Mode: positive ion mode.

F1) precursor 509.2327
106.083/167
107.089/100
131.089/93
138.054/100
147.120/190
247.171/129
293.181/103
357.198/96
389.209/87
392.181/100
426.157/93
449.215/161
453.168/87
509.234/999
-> Tentative composition C24H38NaO10+. A better scan would help confirm this. Observed at 5.4 min.

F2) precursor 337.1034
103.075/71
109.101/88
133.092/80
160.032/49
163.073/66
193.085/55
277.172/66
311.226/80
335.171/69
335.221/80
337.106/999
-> Tentative composition C18H18NaO5+. A better scan would help confirm this. Observed at 5.5 min.

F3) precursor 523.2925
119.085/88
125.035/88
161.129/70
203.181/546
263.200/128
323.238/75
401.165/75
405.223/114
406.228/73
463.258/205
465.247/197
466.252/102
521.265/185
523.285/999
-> By mass alone: 119.085 C9H11+. Observed at 5.8 min.

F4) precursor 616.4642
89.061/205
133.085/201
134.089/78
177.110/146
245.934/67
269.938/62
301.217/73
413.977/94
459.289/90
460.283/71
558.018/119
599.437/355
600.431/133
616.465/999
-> Tentative composition C30H66NO11+. Observed at 5.9 min.

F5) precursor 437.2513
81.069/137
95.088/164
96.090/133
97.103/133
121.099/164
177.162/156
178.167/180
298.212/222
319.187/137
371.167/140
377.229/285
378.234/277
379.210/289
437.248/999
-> Tentative composition C22H38NaO7+. Observed at 5.8 min.

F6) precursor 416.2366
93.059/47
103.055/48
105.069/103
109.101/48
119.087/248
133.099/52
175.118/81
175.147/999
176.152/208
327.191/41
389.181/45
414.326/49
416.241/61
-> Tentative composition C23H34N3O2S+. A better scan would help confirm this. Observed at 5.5 min.

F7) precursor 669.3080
145.099/130
199.170/199
429.227/146 "C23H34NaO6+"
488.276/110
489.244/113 "C25H38NaO8+"
547.294/157 "C23H47O14+"
549.262/113
565.303/108 "C30H45O10+"
607.305/243 "C30H48NaO11+ (CH2O3 lost)"
608.316/232 "C30H49NaO11+•"
609.284/287 "C29H46NaO12+ (C2H4O2 lost)"
610.296/160
667.326/809
669.311/999 "precursor"
-> Tentative composition C31H50NaO14+. A better scan would help confirm this. Estimated probability 0.82. Observed at 5.7 min.

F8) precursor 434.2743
81.070/159 "C6H9+"
95.086/205 "C7H11+"
98.985/102
107.084/138
121.101/237 "C9H13+"
135.118/288
177.165/999
235.209/99
237.185/258 "C15H25O2+"
297.208/692 "C20H27NO+•"
298.208/162
355.255/93
357.226/869 "C19H33O6+ (C2H7NO2 lost)"
358.226/187
-> The ion is C21H40NO8+. A better scan would help confirm this. Estimated probability 0.94. Observed at 5.8 min.

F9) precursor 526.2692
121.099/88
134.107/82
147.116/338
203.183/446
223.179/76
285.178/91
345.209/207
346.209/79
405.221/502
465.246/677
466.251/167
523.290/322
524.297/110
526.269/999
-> By mass alone: 147.116 C11H15+. Observed at 5.9 min.

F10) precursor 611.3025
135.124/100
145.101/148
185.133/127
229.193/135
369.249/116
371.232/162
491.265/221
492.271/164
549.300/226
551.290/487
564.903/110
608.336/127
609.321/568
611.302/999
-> Tentative composition C29H48NaO12+. A better scan would help confirm this. Observed at 5.9 min.

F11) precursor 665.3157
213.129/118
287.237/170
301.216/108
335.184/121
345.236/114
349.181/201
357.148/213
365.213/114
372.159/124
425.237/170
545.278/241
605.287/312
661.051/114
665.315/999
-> Tentative composition C32H50NaO13+. A better scan would help confirm this. Observed at 5.6 min.

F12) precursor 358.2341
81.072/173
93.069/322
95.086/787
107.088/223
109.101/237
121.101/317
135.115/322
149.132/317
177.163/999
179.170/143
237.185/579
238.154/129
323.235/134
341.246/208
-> Formula candidates: C17H32N3O5+ 0.12. By mass alone: 149.132 C11H17+, 121.101 C9H13+, 109.101 C8H13+, 95.086 C7H11+. Observed at 5.8 min.

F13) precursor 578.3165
95.085/84 "C7H11+"
119.085/63 "C9H11+"
131.087/74
145.102/212 "C11H13+"
147.115/81
159.116/116 "C12H15+"
201.163/999 "C15H21+"
202.168/389
203.173/73
261.185/236 "C17H25O2+"
441.254/118
501.272/372
502.272/109
523.262/89
-> Tentative composition C27H48NO12+. Estimated probability 0.67. Observed at 5.7 min.

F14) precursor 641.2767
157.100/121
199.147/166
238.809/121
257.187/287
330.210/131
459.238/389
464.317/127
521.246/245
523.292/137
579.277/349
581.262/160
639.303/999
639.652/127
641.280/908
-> Tentative composition C29H46NaO14+. A better scan would help confirm this. Observed at 5.4 min.

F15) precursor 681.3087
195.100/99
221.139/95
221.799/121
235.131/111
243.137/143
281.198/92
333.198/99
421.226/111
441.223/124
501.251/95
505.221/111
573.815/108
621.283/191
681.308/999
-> Tentative composition C32H50NaO14+. A better scan would help confirm this. Observed at 5.7 min.

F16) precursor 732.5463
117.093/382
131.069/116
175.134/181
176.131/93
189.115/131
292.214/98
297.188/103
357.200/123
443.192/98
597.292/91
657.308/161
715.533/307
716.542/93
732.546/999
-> Tentative composition C36H78NO13+. A better scan would help confirm this. Observed at 5.6 min.

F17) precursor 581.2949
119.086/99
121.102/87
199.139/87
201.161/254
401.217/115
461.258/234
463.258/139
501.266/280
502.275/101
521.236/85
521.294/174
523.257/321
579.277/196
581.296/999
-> Tentative composition C28H46NaO11+. A better scan would help confirm this. Observed at 5.6 min.

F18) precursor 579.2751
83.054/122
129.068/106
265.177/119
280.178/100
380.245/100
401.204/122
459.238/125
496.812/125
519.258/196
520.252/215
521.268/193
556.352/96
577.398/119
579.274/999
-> Tentative composition C28H44NaO11+. A better scan would help confirm this. Observed at 5.5 min.

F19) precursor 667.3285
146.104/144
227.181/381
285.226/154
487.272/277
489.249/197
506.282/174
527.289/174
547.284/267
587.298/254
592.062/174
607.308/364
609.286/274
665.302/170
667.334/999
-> Losses from the precursor: C2H4O2 to 607.308. Observed at 5.8 min.

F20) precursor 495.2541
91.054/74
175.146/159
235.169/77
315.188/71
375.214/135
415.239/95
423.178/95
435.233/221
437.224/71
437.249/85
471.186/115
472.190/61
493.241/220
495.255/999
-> Tentative composition C24H40NaO9+. A better scan would help confirm this. Observed at 5.5 min.

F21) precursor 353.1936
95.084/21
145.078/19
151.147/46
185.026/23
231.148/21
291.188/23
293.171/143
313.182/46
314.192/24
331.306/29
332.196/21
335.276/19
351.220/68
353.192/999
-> Tentative composition C17H30NaO6+. Observed at 5.6 min.

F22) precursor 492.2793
119.087/75
133.101/130 "C10H13+"
147.115/52
175.148/999 "C13H19+"
176.148/122
235.172/45
295.189/57 "C17H27O4+"
355.210/92 "C19H31O6+"
413.247/49
415.233/413 "C21H35O8+ (C2H7NO2 lost)"
416.232/120
444.155/44
492.280/46 "precursor"
-> C23H42NO10+; most likely C23H38O10 as [M+NH4]+. No structure assigned. A better scan would help confirm this. Estimated probability 0.87. Observed at 5.5 min.

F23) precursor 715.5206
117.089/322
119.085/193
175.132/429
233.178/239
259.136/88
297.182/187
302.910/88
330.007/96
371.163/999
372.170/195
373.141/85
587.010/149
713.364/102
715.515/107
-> The ion is C36H75O13+. A better scan would help confirm this. Observed at 5.6 min.

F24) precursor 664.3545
95.085/110 "C7H11+"
129.070/92 "C10H9+"
133.070/89
147.115/133
171.117/142 "C13H15+"
173.131/82 "C13H17+"
227.180/999 "C17H23+"
287.202/228
347.229/91
585.331/129
587.311/287
588.327/115
609.287/138
664.357/101 "precursor"
-> Tentative composition C31H54NO14+. This ion alone may not settle the call. Estimated probability 0.72. Observed at 5.8 min.

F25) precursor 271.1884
81.068/131
95.085/596 "C7H11+"
109.099/240
110.106/155
151.119/87
151.147/999 "C11H19+"
193.197/106
195.775/82
209.222/139
211.177/120
230.137/84
234.872/220
237.186/90
271.192/188 "precursor"
-> Tentative composition C15H27O4+. A better scan would help confirm this. Estimated probability 0.88. Observed at 5.8 min.

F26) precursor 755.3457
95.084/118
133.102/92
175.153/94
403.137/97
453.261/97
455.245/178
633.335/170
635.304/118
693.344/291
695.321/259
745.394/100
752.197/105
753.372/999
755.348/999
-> Losses from the precursor: C2H4O2 to 695.321. By mass alone: 133.102 C10H13+. Observed at 5.8 min.

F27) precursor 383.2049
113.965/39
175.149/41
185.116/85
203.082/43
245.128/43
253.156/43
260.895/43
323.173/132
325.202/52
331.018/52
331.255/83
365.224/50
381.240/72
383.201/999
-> Tentative composition C18H32NaO7+. A better scan would help confirm this. Observed at 5.5 min.

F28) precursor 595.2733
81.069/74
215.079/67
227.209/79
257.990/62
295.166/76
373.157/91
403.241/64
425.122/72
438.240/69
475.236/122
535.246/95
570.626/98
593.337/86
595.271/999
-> Tentative composition C28H44NaO12+. A better scan would help confirm this. Observed at 5.6 min.

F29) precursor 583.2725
131.090/53
145.102/102 "C11H13+"
159.115/60
163.112/44 "C11H15O+"
201.165/286
202.172/59 "C15H22+•"
343.188/63 "C19H28NaO4+"
403.217/60 "C16H35O11+"
463.230/98
464.233/54
523.253/175
524.263/78 "C27H40O10+•"
581.296/133
583.276/999 "precursor"
-> C27H44NaO12+; most likely C27H44O12 as [M+Na]+. No structure assigned. Estimated probability 0.71. Observed at 5.7 min.

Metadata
Species: Homo sapiens
Instrument: maXis impact HD
Method: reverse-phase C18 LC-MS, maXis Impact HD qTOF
Extract: 90% ethanol-water
Material: stool (fecal swab)
Data set: American Gut Phase 1 - Metabolomics
